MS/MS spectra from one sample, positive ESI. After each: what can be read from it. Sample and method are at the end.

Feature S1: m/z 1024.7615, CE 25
1024.7605	100	C56H107NNaO13+ (precursor)
862.7089	1	C50H97NNaO8+
956.6597	1
Which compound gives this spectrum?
Tentatively the lipid Hex2Cer 44:1;O2 (C56H107NO13, [M+Na]+). This ion alone may not settle the call. (p = 0.56). RT = 14.7 min

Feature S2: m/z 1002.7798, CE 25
292.2991	100	C20H38N+
264.2680	72	C18H34N+
660.6636	65	C44H86NO2+
642.6535	20	C44H84NO+
984.7706	16	C56H106NO12+ (H2O lost)
310.3096	11
282.2785	10	C18H36NO+
280.2993	9	C19H38N+
252.2679	7	C17H34N+
644.6690	4	C44H86NO+
630.6550	4	C43H84NO+
822.7155	3
368.3887	2
396.4203	2
What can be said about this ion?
Tentatively the lipid Hex2Cer 44:1;O2 (C56H107NO13, [M+H]+). (p = 0.61). RT = 14.7 min

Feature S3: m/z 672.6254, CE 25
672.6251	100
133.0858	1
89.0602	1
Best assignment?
Tentatively the lipid Cer 42:1;O2 (C42H83NO3, [M+Na]+). This ion alone may not settle the call. (p = 0.54). RT = 14.7 min

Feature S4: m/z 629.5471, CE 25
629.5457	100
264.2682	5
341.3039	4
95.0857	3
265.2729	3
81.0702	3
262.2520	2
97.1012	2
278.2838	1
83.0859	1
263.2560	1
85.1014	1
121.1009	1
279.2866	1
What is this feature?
The ion is C39H74NaO4+. This ion alone may not settle the call. RT = 14.7 min

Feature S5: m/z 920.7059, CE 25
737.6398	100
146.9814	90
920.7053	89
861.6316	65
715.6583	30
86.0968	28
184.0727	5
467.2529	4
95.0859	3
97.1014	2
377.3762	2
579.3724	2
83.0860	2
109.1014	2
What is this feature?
Tentative composition C52H100NNaO8P+. RT = 14.8 min

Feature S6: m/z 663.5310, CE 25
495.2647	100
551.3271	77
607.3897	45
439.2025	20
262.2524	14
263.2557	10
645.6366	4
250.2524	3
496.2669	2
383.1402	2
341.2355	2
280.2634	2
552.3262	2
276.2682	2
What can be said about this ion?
The ion is C39H76KO5+. This ion alone may not settle the call. Some main peaks are unassigned, so the spectrum may be mixed. RT = 14.8 min

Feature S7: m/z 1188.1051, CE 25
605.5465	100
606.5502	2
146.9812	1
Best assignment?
The ion is C74H148NaO8+. This ion alone may not settle the call. Some main peaks are unassigned, so the spectrum may be mixed. RT = 14.8 min

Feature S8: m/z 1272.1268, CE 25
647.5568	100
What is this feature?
The ion is C78H152NaO10+. This ion alone may not settle the call. Some main peaks are unassigned, so the spectrum may be mixed. RT = 14.8 min

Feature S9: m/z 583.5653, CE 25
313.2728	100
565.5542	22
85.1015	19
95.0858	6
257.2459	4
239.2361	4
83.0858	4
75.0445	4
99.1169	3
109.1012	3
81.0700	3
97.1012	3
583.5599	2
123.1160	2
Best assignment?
The ion is C37H75O4+. RT = 14.8 min

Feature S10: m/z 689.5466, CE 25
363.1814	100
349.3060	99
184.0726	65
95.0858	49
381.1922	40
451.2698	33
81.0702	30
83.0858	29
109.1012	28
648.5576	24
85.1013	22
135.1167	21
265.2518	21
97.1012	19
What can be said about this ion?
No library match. Formula: undetermined. By mass alone: 135.1167 C10H15+, 109.1012 C8H13+, 97.1012 C7H13+, 95.0858 C7H11+, 85.1013 C6H13+, 83.0858 C6H11+, 81.0702 C6H9+. RT = 14.8 min

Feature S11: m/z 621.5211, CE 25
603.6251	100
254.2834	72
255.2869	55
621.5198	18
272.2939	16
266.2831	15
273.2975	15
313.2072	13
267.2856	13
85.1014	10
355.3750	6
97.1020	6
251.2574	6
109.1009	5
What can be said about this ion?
The ion is C37H74KO4+. This ion alone may not settle the call. Some main peaks are unassigned, so the spectrum may be mixed. RT = 14.8 min

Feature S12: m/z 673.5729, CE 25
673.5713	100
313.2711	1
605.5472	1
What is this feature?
Tentative composition C41H78NaO5+. This scan alone may not settle the call. RT = 14.8 min

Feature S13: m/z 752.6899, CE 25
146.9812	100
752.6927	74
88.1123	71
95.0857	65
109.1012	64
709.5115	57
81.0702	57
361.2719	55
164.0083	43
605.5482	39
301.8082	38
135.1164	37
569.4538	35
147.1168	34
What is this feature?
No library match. Formula: undetermined. By mass alone: 147.1168 C11H15+, 135.1164 C10H15+, 109.1012 C8H13+, 95.0857 C7H11+, 88.1123 C5H14N+, 81.0702 C6H9+. RT = 14.8 min

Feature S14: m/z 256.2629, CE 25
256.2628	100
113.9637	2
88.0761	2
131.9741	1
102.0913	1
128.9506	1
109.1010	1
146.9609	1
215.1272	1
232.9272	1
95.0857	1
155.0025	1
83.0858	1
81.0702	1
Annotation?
The ion is C16H34NO+. This scan alone may not settle the call. RT = 14.9 min

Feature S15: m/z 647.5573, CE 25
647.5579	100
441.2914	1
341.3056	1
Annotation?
The ion is C39H76NaO5+. This ion alone may not settle the call. RT = 14.9 min

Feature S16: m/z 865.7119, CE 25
682.6456	100	C44H85NNaO2+
806.6378	88	C46H90NNaO6P+ (C3H9N lost)
865.7108	47	C49H99N2NaO6P+ (precursor)
86.0968	15	C5H12N+
146.9815	11	C2H5NaO4P+
642.6548	3
660.6649	2
Identity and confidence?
Tentatively the lipid SM 44:1;O2 (C49H99N2O6P, [M+Na]+). (p = 0.60). RT = 14.9 min

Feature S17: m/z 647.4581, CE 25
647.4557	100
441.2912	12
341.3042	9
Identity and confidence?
Tentatively Irgafos 168, CC(C)(C)c1ccc(OP(Oc2ccc(C(C)(C)C)cc2C(C)(C)C)Oc2ccc(C(C)(C)C)cc2C(C)(C)C)c(C(C)(C)C)c1 (C42H63O3P, [M+H]+). This scan alone may not settle the call. (p = 0.62) The spectrum may be mixed. RT = 14.9 min.
Candidates for C42H63O3P [M+H]+, with the chance of each: Irgafos 168, CC(C)(C)c1ccc(OP(Oc2ccc(C(C)(C)C)cc2C(C)(C)C)Oc2ccc(C(C)(C)C)cc2C(C)(C)C)c(C(C)(C)C)c1, p=0.62 | not listed, p=0.38

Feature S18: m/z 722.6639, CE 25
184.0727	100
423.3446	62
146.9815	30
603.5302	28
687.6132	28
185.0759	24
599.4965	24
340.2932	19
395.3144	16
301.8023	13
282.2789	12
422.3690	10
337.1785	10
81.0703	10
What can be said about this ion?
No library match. Formula: undetermined. By mass alone: 81.0703 C6H9+. RT = 14.9 min

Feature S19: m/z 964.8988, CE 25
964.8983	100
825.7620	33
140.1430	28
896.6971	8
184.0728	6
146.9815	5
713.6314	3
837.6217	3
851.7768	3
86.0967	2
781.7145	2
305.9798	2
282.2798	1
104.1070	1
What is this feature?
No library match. Formula: undetermined. By mass alone: 140.1430 C9H18N+, 86.0967 C5H12N+. RT = 14.9 min

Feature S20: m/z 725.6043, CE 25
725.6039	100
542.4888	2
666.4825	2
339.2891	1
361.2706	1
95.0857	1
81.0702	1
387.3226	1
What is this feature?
The ion is C45H82NaO5+. This ion alone may not settle the call. RT = 14.9 min

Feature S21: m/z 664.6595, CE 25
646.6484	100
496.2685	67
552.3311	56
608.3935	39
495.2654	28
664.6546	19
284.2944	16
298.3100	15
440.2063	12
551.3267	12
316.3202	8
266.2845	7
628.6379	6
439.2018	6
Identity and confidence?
Likely formula C43H85NO3 ([M+H]+, ion C43H86NO3+). Some main peaks are unassigned, so the spectrum may be mixed. RT = 14.9 min

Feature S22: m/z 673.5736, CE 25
339.2903	100	C21H39O3+
361.2704	79	C21H38NaO3+
369.3365	68	C23H45O3+
605.5500	52
Identity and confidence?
Likely formula C41H78O5 ([M+Na]+, ion C41H78NaO5+). Class: Glycerolipids. (p = 0.80). RT = 14.9 min

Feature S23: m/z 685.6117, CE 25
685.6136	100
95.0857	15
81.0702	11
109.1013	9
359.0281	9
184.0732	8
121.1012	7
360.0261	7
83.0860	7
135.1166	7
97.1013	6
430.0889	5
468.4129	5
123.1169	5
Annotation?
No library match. Formula: undetermined. By mass alone: 135.1166 C10H15+, 123.1169 C9H15+, 121.1012 C9H13+, 109.1013 C8H13+, 97.1013 C7H13+, 95.0857 C7H11+, 83.0860 C6H11+, 81.0702 C6H9+. RT = 14.9 min

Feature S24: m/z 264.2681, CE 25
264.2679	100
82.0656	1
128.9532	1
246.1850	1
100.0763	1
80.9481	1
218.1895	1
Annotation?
The ion is C18H34N+. This ion alone may not settle the call. RT = 15.0 min

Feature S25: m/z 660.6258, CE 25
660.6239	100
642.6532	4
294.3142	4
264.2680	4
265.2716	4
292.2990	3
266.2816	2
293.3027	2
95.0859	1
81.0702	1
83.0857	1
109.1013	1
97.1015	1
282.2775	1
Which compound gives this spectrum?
The ion is C41H83NNaO3+. This ion alone may not settle the call. RT = 15.0 min

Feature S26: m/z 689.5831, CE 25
305.2443	100	C18H34NaO2+
95.0857	17	C7H11+
81.0702	12	C6H9+
109.1011	12	C8H13+
97.1015	10	C7H13+
83.0858	9	C6H11+
85.1016	9	C6H13+
385.3449	8	C25H46NaO+
135.1165	7	C10H15+
111.1170	7	C8H15+
489.3919	6
184.0733	5
123.1169	5	C9H15+
161.1323	5	C12H17+
What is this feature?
Tentative composition C45H78NaO3+. (p = 0.52). RT = 15.0 min.
Candidates for C45H78O3 [M+Na]+, with the chance of each: CCCCCCCCC=CCCCCCCCC(=O)OC1CC(O)CC2=CCC3C4CCC(C(C)CCCC(C)C)C4(C)CCC3C21C, p=0.08 | CCCCCCCCC=CCCCCCCCC(=O)OOC1CCC2(C)C(=CCC3C2CCC2(C)C(C(C)CCCC(C)C)CCC32)C1 (in silico), p=0.08 | not listed, p=0.84

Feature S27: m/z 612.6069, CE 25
264.2680	100	C18H34N+
612.6066	18	C42H78NO+ (precursor)
577.5185	3
357.0666	2
313.2727	2
262.2513	2
339.2904	2
355.0678	1
What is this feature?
Tentatively the lipid Cer 42:2;O2 (C42H81NO3, [M+H-2H2O]+). This ion alone may not settle the call. (p = 0.51). RT = 15.0 min

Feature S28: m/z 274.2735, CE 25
274.2733	100	C16H36NO2+ (precursor)
256.2632	1	C16H34NO+ (H2O lost)
90.9769	1
106.0866	1	C4H12NO2+
Identity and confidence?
The ion is C16H36NO2+. (p = 1.00). RT = 15.0 min.
Candidates, with the chance of each: Palmitic acid, CCCCCCCCCCCCCCCC(=O)O as [M+NH4]+, p=0.30 | Lauryldiethanolamine, CCCCCCCCCCCCN(CCO)CCO as [M+H]+, p=0.07 | not listed, p=0.63

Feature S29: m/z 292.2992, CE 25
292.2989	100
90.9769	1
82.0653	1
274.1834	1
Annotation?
Tentative composition C20H38N+. This ion alone may not settle the call. RT = 15.0 min

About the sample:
Sample origin: Homo sapiens
Mass spectrometer: ABI Sciex 6600 TripleTOF
Genotype: circLARP2 knockout
Material: Cultured cells
Strain: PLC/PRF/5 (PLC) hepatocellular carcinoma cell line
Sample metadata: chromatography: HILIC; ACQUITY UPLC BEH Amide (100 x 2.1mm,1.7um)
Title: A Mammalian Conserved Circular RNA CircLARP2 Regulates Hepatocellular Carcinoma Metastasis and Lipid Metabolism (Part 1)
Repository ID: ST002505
